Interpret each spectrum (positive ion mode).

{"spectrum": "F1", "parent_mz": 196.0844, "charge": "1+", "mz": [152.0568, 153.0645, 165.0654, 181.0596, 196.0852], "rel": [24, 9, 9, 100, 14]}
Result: Likely formula C7H9N5O2 ([M+H]+, ion C7H10N5O2+). Elutes at 10.1 min.
Assigned peaks: 152.0568 = C5H6N5O+ (C2H4O lost); 181.0596 = C6H7N5O2+•

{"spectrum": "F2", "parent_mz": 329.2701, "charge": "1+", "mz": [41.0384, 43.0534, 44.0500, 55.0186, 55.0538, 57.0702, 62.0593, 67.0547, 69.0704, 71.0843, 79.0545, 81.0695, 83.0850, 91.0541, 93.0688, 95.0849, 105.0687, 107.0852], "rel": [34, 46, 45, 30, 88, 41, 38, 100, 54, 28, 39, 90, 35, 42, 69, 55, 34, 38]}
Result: Low-mass fragments fit 107.0852 C8H11+, 95.0849 C7H11+, 91.0541 C7H7+, 83.0850 C6H11+, 81.0695 C6H9+, 79.0545 C6H7+, 57.0702 C4H9+, 55.0538 C4H7+, 41.0384 C3H5+. Possible markers: 91.0541 (benzyl or tropylium). No formula scored well. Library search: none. Elutes at 3.8 min.

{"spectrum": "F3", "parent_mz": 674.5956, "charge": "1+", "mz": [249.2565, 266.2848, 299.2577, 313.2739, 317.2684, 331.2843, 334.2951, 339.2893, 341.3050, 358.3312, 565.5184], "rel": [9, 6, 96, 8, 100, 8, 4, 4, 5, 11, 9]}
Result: Tentative composition C39H80NO7+. A better scan would help confirm this. Elutes at 3.5 min.
Assigned peaks: 249.2565 = C18H33+; 299.2577 = C18H35O3+; 313.2739 = C19H37O3+; 317.2684 = C18H37O4+; 331.2843 = C19H39O4+; 334.2951 = C18H40NO4+; 339.2893 = C21H39O3+; 341.3050 = C21H41O3+; 358.3312 = C21H44NO3+; 565.5184 = C36H69O4+ (C3H11NO3 lost)

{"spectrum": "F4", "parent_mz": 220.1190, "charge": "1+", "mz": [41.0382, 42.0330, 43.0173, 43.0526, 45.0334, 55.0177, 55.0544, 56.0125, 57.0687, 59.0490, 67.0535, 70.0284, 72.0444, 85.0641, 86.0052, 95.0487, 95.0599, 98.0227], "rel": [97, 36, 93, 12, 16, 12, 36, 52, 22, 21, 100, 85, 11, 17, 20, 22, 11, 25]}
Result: Likely pantothenic acid, CC(C)(CO)C(O)C(=O)NCCC(=O)O (C9H17NO5, [M+H]+). Elutes at 8.5 min.
Assigned peaks: 41.0382 = C3H5+ (C6H13NO5 lost); 42.0330 = C2H4N+ (C7H14O5 lost); 43.0173 = C2H3O+ (C7H15NO4 lost); 45.0334 = C2H5O+ (C7H13NO4 lost); 55.0177 = C3H3O+ (C6H15NO4 lost); 55.0544 = C4H7+ (C5H11NO5 lost); 56.0125 = C2H2NO+ (C7H16O4 lost); 59.0490 = C3H7O+ (C6H11NO4 lost); 67.0535 = C5H7+ (C4H11NO5 lost); 70.0284 = C3H4NO+ (C6H14O4 lost); 72.0444 = C3H6NO+ (C6H12O4 lost); 85.0641 = C5H9O+ (C4H9NO4 lost); 95.0487 = C6H7O+ (C3H11NO4 lost); 98.0227 = C4H4NO2+ (C5H14O3 lost)
Candidates for C9H17NO5 [M+H]+, with the chance of each: pantothenic acid, CC(C)(CO)C(O)C(=O)NCCC(=O)O (84%); 3-[(3,5-dihydroxy-3-methylpentanoyl)amino]propanoic acid, CC(O)(CCO)CC(=O)NCCC(=O)O (3%); none of these (13%)

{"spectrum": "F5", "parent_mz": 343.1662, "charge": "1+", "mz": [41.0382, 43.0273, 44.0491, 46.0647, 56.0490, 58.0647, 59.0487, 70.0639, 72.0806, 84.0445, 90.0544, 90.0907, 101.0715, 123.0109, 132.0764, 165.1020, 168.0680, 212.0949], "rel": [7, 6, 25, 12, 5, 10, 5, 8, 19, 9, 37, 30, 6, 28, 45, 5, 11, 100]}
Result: Low-mass fragments fit 90.0907 C4H12NO+, 90.0544 C3H8NO2+, 84.0445 C4H6NO+, 72.0806 C4H10N+, 59.0487 C3H7O+, 58.0647 C3H8N+, 46.0647 C2H8N+, 44.0491 C2H6N+, 41.0382 C3H5+. No formula scored well. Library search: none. Elutes at 16.7 min.

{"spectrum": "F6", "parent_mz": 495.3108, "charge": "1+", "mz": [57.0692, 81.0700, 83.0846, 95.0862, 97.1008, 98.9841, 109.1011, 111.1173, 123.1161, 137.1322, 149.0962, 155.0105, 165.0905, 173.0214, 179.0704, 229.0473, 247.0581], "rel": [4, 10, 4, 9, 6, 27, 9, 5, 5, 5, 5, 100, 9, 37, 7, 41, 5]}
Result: Likely formula C24H47O8P ([M+H]+, ion C24H48O8P+). Class: Glycerophospholipids. Elutes at 3.6 min.
Assigned peaks: 57.0692 = C4H9+; 81.0700 = C6H9+; 83.0846 = C6H11+; 95.0862 = C7H11+; 97.1008 = C7H13+; 98.9841 = H4O4P+; 109.1011 = C8H13+; 111.1173 = C8H15+; 123.1161 = C9H15+; 137.1322 = C10H17+; 149.0962 = C10H13O+; 155.0105 = C3H8O5P+; 165.0905 = C10H13O2+; 173.0214 = C3H10O6P+; 179.0704 = C10H11O3+; 229.0473 = C6H14O7P+; 247.0581 = C6H16O8P+

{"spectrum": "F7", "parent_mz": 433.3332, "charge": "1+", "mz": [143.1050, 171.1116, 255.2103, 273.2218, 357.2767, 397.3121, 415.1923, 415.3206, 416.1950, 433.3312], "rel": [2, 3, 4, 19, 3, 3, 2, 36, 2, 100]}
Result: Likely formula C27H44O4 ([M+H]+, ion C27H45O4+). A better scan would help confirm this. Elutes at 5.0 min.
Assigned peaks: 255.2103 = C19H27+ (C8H18O4 lost); 415.3206 = C27H43O3+ (H2O lost); 433.3312 = C27H45O4+ (precursor)

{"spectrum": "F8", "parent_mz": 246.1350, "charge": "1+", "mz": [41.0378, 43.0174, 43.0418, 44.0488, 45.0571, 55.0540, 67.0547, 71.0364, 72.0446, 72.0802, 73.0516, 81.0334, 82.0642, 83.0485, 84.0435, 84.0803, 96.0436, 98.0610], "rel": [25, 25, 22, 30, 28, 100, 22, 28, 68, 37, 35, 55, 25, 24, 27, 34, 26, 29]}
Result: Tentative composition C11H20NO5+. A better scan would help confirm this. Elutes at 11.3 min.
Assigned peaks: 41.0378 = C3H5+; 43.0174 = C2H3O+; 44.0488 = C2H6N+; 55.0540 = C4H7+ (C7H13NO5 lost); 67.0547 = C5H7+ (C6H13NO5 lost); 72.0446 = C3H6NO+ (C8H14O4 lost); 72.0802 = C4H10N+ (C7H10O5 lost); 81.0334 = C5H5O+ (C6H15NO4 lost); 82.0642 = C5H8N+ (C6H12O5 lost); 83.0485 = C5H7O+ (C6H13NO4 lost); 84.0435 = C4H6NO+ (C7H14O4 lost); 84.0803 = C5H10N+ (C6H10O5 lost); 96.0436 = C5H6NO+ (C6H14O4 lost)

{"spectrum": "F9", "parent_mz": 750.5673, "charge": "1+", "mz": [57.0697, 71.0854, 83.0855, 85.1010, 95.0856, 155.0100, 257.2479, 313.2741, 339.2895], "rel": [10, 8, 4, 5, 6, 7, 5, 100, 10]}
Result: Likely formula C40H77O9P ([M+NH4]+, ion C40H81NO9P+). Class: Glycerophospholipids. Elutes at 3.3 min.
Assigned peaks: 57.0697 = C4H9+; 71.0854 = C5H11+; 83.0855 = C6H11+; 85.1010 = C6H13+; 95.0856 = C7H11+; 155.0100 = C3H8O5P+; 257.2479 = C16H33O2+; 313.2741 = C19H37O3+; 339.2895 = C21H39O3+

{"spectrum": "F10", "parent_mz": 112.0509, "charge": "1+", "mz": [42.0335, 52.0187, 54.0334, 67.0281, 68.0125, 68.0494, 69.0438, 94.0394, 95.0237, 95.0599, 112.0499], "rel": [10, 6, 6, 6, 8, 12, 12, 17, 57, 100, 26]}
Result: Composition C4H6N3O+; not identified further. Elutes at 13.4 min.

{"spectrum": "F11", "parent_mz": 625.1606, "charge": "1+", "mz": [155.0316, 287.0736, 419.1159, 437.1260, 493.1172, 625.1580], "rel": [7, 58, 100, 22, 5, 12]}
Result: Likely formula C22H34O19 ([M+Na]+, ion C22H34NaO19+). Elutes at 18.5 min.
Assigned peaks: 155.0316 = C5H8NaO4+; 287.0736 = C10H16NaO8+; 419.1159 = C15H24NaO12+; 437.1260 = C15H26NaO13+ (C7H8O6 lost); 493.1172 = C19H25O15+ (C3H9NaO4 lost); 625.1580 = C22H34NaO19+ (precursor)
Candidates for C22H34O19 [M+Na]+, with the chance of each: Ribocitrin, O=C(O)CCC(CC(=O)O)(OC1OC(CO)C(OC2OC(CO)C(O)C2OC2OC(CO)C(O)C2O)C1O)C(=O)O (46%); O=C(O)CCC(CC(=O)O)(OC1OC(CO)C(OC2OC(CO)C(O)C2O)C1OC1OC(CO)C(O)C1O)C(=O)O (18%); none of these (36%)

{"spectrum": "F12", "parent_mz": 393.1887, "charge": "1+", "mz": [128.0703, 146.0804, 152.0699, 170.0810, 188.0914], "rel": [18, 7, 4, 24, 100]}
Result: Likely formula C16H28N2O9 ([M+H]+, ion C16H29N2O9+). Class: Organooxygen compounds. Elutes at 7.4 min.
Assigned peaks: 128.0703 = C6H10NO2+; 146.0804 = C6H12NO3+; 152.0699 = C8H10NO2+; 170.0810 = C8H12NO3+; 188.0914 = C8H14NO4+
Candidates for C16H28N2O9 [M+H]+, with the chance of each: CC(=O)NC1C(O)C(C)OC(OC2C(O)C(C)OC(O)C2NC(C)=O)C1O (in silico) (11%); alpha-FucpNAc-(1->3)-FucpNAc, CC(=O)NC1C(OC2C(O)C(C)OC(O)C2NC(C)=O)OC(C)C(O)C1O (3%); none of these (86%)

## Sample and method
Species: Mus musculus
MS platform: Agilent 6545 series quadrupole
Material: feces
Strain: C57BL/6
Time: day 5
Mouse group: C
Data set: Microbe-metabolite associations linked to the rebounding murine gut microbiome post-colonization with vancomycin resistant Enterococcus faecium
